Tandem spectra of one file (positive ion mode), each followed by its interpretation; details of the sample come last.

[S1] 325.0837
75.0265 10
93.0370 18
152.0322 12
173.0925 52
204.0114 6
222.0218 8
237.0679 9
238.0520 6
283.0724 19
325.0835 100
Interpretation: C12H18N2NaO5S+; most likely C12H18N2O5S as [M+Na]+. No structure assigned. Confidence 0.84. Energy setting: 25.
Peaks:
  m/z 325.0835 C12H18N2NaO5S+ (precursor)
  m/z 283.0724 C10H16N2NaO4S+ (loss of C2H2O)
  m/z 238.0520 C9H13NNaO3S+ (loss of C3H5NO2)
  m/z 237.0679 C9H14N2NaO2S+ (loss of C3H4O3)
  m/z 222.0218 C10H8NO3S+
  m/z 204.0114 C10H6NO2S+
  m/z 173.0925 C7H13N2O3+
  m/z 152.0322 C5H7NNaO3+
  m/z 93.0370 C3H9OS+
  m/z 75.0265 C3H7S+

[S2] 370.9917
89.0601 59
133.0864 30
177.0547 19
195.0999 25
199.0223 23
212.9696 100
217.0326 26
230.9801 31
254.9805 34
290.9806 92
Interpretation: Likely inorganic or metal-containing ion. A better scan would help confirm this. Confidence 0.78. Energy setting: 25.

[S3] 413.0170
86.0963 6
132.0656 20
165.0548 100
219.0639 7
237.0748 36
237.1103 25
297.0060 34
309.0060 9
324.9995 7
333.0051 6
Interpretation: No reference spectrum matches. No formula scored well. Low-mass fragments fit 132.0656 C5H10NO3+, 86.0963 C5H12N+. Energy setting: 25.

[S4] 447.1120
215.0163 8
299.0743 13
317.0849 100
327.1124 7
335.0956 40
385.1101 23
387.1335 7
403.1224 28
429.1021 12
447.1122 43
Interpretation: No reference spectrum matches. No formula scored well. Mass differences fit H2O to 429.1021, CO2 to 403.1224. Energy setting: 25.

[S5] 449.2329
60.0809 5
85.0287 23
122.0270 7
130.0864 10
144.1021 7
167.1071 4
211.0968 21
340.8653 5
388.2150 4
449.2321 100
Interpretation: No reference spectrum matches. No formula scored well. Low-mass fragments fit 167.1071 C10H15O2+, 144.1021 C7H14NO2+, 130.0864 C6H12NO2+, 85.0287 C4H5O2+, 60.0809 C3H10N+. Energy setting: 25.

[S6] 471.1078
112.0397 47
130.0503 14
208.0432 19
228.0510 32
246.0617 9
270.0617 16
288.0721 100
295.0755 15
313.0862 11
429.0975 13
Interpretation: Tentative composition C19H23N2O10S+. Confidence 0.55. Energy setting: 25.
Peaks:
  m/z 429.0975 C17H21N2O9S+ (loss of C2H2O)
  m/z 313.0862 C13H17N2O5S+
  m/z 295.0755 C13H15N2O4S+
  m/z 288.0721 C11H14NO8+
  m/z 270.0617 C11H12NO7+
  m/z 246.0617 C9H12NO7+
  m/z 228.0510 C9H10NO6+
  m/z 208.0432 C10H10NO2S+
  m/z 130.0503 C5H8NO3+
  m/z 112.0397 C5H6NO2+

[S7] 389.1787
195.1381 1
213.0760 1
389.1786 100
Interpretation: Tentative composition C16H30NaO9+. Another ion of the same compound would help confirm this. Confidence 0.71. Energy setting: 15.
Peaks:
  m/z 389.1786 C16H30NaO9+ (precursor)
  m/z 213.0760 C10H13O5+
  m/z 195.1381 C12H19O2+

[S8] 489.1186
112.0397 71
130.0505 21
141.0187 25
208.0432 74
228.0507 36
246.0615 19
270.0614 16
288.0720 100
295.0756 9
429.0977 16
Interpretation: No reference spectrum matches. Candidate ion formulas, none certain: C19H25N2O11S+ (90% of fragment height). Mass differences fit C2H4O2 to 429.0977. Low-mass fragments fit 141.0187 C6H5O4+, 130.0505 C5H8NO3+, 112.0397 C5H6NO2+. Energy setting: 25.

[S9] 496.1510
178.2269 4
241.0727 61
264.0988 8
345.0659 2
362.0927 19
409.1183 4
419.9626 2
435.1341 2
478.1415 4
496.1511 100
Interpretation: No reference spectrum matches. No formula scored well. Energy setting: 25.

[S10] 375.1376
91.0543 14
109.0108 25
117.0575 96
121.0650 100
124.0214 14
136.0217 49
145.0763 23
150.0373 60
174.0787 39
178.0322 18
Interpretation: C19H23N2O4S+; most likely C19H22N2O4S as [M+H]+. No structure assigned. A better scan would help confirm this. Confidence 0.91. Energy setting: 60.
Peaks:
  m/z 178.0322 C9H8NOS+
  m/z 174.0787 C10H10N2O+•
  m/z 150.0373 C8H8NS+
  m/z 145.0763 C9H9N2+
  m/z 136.0217 C7H6NS+
  m/z 124.0214 C6H6NS+
  m/z 121.0650 C8H9O+
  m/z 117.0575 C8H7N+•
  m/z 109.0108 C6H5S+
  m/z 91.0543 C7H7+

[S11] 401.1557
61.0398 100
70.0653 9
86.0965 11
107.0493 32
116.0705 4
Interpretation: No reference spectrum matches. Candidate ion formulas, none certain: C17H25N2O9+ (86% of fragment height). Assuming C17H25N2O9+: fragments: 107.0493 C7H7O+, 86.0965 C5H12N+, 70.0653 C4H8N+. Energy setting: 60.

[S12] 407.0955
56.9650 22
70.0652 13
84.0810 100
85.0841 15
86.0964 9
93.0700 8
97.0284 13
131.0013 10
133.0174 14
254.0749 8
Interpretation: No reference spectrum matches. No formula scored well. Low-mass fragments fit 97.0284 C5H5O2+, 93.0700 C7H9+, 86.0964 C5H12N+, 84.0810 C5H10N+, 70.0652 C4H8N+. Energy setting: 60.

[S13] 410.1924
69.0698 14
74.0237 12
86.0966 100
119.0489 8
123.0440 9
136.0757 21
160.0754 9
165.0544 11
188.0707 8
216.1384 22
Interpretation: Tentative composition C19H28N3O7+. Confidence 0.64. Energy setting: 60.
Structure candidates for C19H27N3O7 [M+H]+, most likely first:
  Ile-Asp-Tyr, CCC(C)C(N)C(=O)NC(CC(=O)O)C(=O)NC(Cc1ccc(O)cc1)C(=O)O (0.15)
  Leu-Asp-Tyr, CC(C)CC(N)C(=O)NC(CC(=O)O)C(=O)NC(Cc1ccc(O)cc1)C(=O)O (0.06)
  Leu-Tyr-Asp, CC(C)CC(N)C(=O)NC(Cc1ccc(O)cc1)C(=O)NC(CC(=O)O)C(=O)O (0.05)
  Ile-Tyr-Asp, CCC(C)C(N)C(=O)NC(Cc1ccc(O)cc1)C(=O)NC(CC(=O)O)C(=O)O (0.05)
  CCC(C)C(N)C(=O)NC(CC(=O)NC(Cc1ccc(O)cc1)C(=O)O)C(=O)O (in silico) (0.05)
  something else (0.64)
Peaks:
  m/z 216.1384 C14H18NO+
  m/z 188.0707 C11H10NO2+
  m/z 165.0544 C9H9O3+
  m/z 160.0754 C10H10NO+
  m/z 136.0757 C8H10NO+
  m/z 123.0440 C7H7O2+
  m/z 119.0489 C8H7O+
  m/z 86.0966 C5H12N+
  m/z 74.0237 C2H4NO2+
  m/z 69.0698 C5H9+

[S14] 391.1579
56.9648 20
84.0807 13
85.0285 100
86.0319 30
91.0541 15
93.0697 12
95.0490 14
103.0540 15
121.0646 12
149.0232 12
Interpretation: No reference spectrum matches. No formula scored well. Low-mass fragments fit 149.0232 C8H5O3+, 121.0646 C8H9O+, 103.0540 C8H7+, 95.0490 C6H7O+, 93.0697 C7H9+, 91.0541 C7H7+, 85.0285 C4H5O2+, 84.0807 C5H10N+. Energy setting: 80.

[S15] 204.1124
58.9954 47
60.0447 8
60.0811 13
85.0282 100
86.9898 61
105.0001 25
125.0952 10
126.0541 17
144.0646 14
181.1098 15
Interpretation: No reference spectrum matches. No formula scored well. Low-mass fragments fit 60.0811 C3H10N+, 60.0447 C2H6NO+. Energy setting: 10.

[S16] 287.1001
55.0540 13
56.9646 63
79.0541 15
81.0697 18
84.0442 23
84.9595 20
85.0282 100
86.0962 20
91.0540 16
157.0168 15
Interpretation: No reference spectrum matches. No formula scored well. Low-mass fragments fit 91.0540 C7H7+, 86.0962 C5H12N+, 85.0282 C4H5O2+, 84.0442 C4H6NO+, 81.0697 C6H9+, 79.0541 C6H7+, 55.0540 C4H7+. Energy setting: 50.

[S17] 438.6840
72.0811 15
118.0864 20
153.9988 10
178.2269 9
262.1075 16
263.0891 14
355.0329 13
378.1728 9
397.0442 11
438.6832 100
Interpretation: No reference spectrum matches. No formula scored well. Low-mass fragments fit 118.0864 C5H12NO2+, 72.0811 C4H10N+. Energy setting: 15.

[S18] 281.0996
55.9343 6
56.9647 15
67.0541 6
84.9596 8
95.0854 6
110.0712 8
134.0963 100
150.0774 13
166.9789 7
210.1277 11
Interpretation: Tentative composition C10H13N6O4+. The call may need more than this one scan. Confidence 0.72. Energy setting: 50.
Peaks:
  m/z 150.0774 C6H8N5+
  m/z 110.0712 C5H8N3+
  m/z 67.0541 C5H7+

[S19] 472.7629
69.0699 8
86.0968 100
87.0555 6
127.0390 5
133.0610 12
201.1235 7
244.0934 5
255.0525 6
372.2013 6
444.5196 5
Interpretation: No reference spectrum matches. No formula scored well. Low-mass fragments fit 127.0390 C6H7O3+, 87.0555 C3H7N2O+, 86.0968 C5H12N+, 69.0699 C5H9+. Energy setting: 40.

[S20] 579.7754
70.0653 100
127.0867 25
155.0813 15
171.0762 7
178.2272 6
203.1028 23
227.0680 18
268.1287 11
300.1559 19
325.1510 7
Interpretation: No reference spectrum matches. No formula scored well. Low-mass fragments fit 171.0762 C7H11N2O3+, 155.0813 C7H11N2O2+, 127.0867 C6H11N2O+, 70.0653 C4H8N+. Energy setting: 40.

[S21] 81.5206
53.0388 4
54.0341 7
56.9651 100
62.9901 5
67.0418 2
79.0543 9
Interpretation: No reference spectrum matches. No formula scored well. Energy setting: 30.

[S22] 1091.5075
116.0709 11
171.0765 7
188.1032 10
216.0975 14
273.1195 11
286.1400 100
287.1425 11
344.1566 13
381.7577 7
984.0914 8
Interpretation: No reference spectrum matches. No formula scored well. Low-mass fragments fit 171.0765 C7H11N2O3+, 116.0709 C5H10NO2+. Energy setting: 20.

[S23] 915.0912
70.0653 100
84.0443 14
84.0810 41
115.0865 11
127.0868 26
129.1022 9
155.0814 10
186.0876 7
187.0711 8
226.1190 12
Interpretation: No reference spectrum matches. No formula scored well. Low-mass fragments fit 155.0814 C7H11N2O2+, 129.1022 C6H13N2O+, 127.0868 C6H11N2O+, 115.0865 C5H11N2O+, 84.0810 C5H10N+, 84.0443 C4H6NO+, 70.0653 C4H8N+. Energy setting: 60.

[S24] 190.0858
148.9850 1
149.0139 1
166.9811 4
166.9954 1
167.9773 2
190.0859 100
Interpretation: Tentative composition C11H12NO2+. A better scan would help confirm this. Energy setting: 10.

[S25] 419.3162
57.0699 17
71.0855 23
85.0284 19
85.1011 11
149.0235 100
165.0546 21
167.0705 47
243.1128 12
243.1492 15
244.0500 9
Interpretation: C26H43O4+; most likely C26H42O4 as [M+H]+. No structure assigned. Class: Benzene and substituted derivatives. Confidence 0.84. Energy setting: 50.
Structure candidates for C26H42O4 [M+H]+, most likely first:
  Diisononyl phthalate, CC(C)CCCCCCOC(=O)c1ccccc1C(=O)OCCCCCCC(C)C (0.17)
  Octyl decyl phthalate, CCCCCCCCCCOC(=O)c1ccccc1C(=O)OCCCCCCCC (0.06)
  bis(2-ethylheptyl) benzene-1,2-dicarboxylate, CCCCCC(CC)COC(=O)c1ccccc1C(=O)OCC(CC)CCCCC (0.03)
  something else (0.74)
Peaks:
  m/z 167.0705 C9H11O3+
  m/z 165.0546 C9H9O3+
  m/z 149.0235 C8H5O3+
  m/z 85.1011 C6H13+
  m/z 85.0284 C4H5O2+
  m/z 71.0855 C5H11+
  m/z 57.0699 C4H9+

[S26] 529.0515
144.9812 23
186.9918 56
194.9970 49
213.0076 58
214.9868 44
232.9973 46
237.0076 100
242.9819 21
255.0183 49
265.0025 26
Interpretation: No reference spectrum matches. Candidate ion formulas, none certain: C17H23O15P2+ (100% of fragment height); C22H19NaO12P+ (100% of fragment height). Energy setting: 40.

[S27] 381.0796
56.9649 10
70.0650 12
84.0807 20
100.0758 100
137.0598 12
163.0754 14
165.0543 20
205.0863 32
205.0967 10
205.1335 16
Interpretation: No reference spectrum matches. No formula scored well. Low-mass fragments fit 100.0758 C5H10NO+, 84.0807 C5H10N+, 70.0650 C4H8N+. Energy setting: 50.

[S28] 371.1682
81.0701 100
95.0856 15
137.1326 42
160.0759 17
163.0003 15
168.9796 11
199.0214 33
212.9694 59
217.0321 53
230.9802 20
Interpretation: Tentative composition C16H28NaO8+. Confidence 0.72. Energy setting: 40.
Peaks:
  m/z 217.0321 C6H10NaO7+
  m/z 199.0214 C6H8NaO6+
  m/z 137.1326 C10H17+
  m/z 95.0856 C7H11+
  m/z 81.0701 C6H9+

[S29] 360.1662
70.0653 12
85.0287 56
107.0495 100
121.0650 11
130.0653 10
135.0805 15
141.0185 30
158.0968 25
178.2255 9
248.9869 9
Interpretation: Tentative composition C16H26NO8+. Confidence 0.77. Energy setting: 40.
Peaks:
  m/z 158.0968 C11H12N+
  m/z 141.0185 C6H5O4+
  m/z 135.0805 C9H11O+
  m/z 121.0650 C8H9O+
  m/z 107.0495 C7H7O+
  m/z 85.0287 C4H5O2+

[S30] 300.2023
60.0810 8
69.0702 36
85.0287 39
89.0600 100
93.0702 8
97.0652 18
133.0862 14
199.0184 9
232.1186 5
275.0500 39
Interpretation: Tentatively Hexaethylene glycol, OCCOCCOCCOCCOCCOCCO (C12H26O7, [M+NH4]+). A better scan would help confirm this. Confidence 0.52. Energy setting: 40.
Structure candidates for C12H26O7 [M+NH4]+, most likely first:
  Hexaethylene glycol, OCCOCCOCCOCCOCCOCCO (0.52)
  something else (0.48)
Peaks:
  m/z 133.0862 C6H13O3+
  m/z 97.0652 C6H9O+
  m/z 93.0702 C7H9+
  m/z 89.0600 C4H9O2+
  m/z 85.0287 C4H5O2+
  m/z 69.0702 C5H9+

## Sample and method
Species named by the depositors: Homo sapiens
Project: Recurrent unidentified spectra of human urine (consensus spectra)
